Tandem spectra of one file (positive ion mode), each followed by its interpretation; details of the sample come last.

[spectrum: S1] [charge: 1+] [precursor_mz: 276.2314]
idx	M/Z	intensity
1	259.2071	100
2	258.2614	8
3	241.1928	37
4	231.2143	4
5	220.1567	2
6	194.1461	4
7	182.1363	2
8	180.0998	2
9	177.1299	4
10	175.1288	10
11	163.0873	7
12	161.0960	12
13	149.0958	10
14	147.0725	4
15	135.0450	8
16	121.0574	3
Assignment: Composition C18H30NO+; not identified further. tR 9.5 min.

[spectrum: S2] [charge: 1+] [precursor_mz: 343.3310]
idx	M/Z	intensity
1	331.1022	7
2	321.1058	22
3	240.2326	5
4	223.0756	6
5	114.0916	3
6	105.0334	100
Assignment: Ion formula probably C20H43N2O2+. tR 9.6 min.

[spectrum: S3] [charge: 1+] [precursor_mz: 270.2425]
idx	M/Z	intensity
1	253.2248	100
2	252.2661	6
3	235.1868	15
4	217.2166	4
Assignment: Ion formula probably C16H32NO2+. This scan alone may not settle the call. Much of the strong signal is not assigned to this ion. tR 9.7 min.

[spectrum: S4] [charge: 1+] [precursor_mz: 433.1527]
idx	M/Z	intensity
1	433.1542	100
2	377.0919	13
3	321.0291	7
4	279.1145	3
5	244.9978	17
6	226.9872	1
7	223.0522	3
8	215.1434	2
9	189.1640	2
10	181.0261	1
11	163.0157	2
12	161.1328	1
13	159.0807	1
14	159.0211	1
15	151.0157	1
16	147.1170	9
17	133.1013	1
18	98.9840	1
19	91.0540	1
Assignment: Ranked ion formulas (unconfirmed): C19H31O7P2+ (score 0.41, explains 100%); C24H27NaO4P+ (score 0.12, explains 100%). Neutral losses: C4H8 to 377.0919. Small ions: 161.1328 C12H17+, 147.1170 C11H15+. tR 9.7 min.

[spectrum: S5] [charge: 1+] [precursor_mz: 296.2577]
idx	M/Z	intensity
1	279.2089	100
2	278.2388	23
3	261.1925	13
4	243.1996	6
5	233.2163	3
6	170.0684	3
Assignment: Ion formula probably C18H34NO2+. Much of the strong signal is not assigned to this ion. tR 9.8 min.

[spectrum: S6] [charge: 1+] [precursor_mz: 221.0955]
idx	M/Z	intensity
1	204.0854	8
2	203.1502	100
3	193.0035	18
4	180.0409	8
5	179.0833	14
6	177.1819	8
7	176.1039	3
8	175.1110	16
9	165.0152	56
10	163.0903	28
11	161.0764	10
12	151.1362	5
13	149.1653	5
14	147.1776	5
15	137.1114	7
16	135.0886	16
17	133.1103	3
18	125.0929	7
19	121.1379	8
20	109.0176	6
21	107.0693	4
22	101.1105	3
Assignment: Composition C16H13O+; not identified further. This scan alone may not settle the call. Much of the strong signal is not assigned to this ion. tR 9.8 min.

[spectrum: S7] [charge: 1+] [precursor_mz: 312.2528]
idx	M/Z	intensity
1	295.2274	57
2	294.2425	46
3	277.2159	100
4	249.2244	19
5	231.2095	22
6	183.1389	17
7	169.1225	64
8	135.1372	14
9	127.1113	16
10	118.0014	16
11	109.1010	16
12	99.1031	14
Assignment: Ion formula probably C18H34NO3+. This scan alone may not settle the call. tR 9.9 min.
Assigned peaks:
295.2274 C18H31O3+ loss of NH3
294.2425 C18H32NO2+ loss of H2O
277.2159 C18H29O2+ loss of H2O + NH3
183.1389 C11H19O2+ loss of C7H15NO
169.1225 C10H17O2+ loss of C8H17NO
127.1113 C8H15O+ loss of C10H19NO2
109.1010 C8H13+

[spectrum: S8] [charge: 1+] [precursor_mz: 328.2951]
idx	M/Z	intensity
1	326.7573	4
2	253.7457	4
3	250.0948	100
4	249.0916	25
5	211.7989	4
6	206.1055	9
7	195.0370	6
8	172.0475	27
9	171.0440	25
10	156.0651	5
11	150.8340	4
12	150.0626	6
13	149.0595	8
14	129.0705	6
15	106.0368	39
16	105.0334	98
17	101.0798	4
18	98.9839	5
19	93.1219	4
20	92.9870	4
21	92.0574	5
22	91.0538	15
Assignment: Small ions: 91.0538 C7H7+. tR 10.0 min.

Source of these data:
Species: Homo sapiens
Acquired on: LTQ Orbitrap Velos
Treatment: MERS-CoV expressing RFP infection
Material: Calu-3 2B4 cells
Time: 3 hours
Method: lipidomics, positive mode
Dataset: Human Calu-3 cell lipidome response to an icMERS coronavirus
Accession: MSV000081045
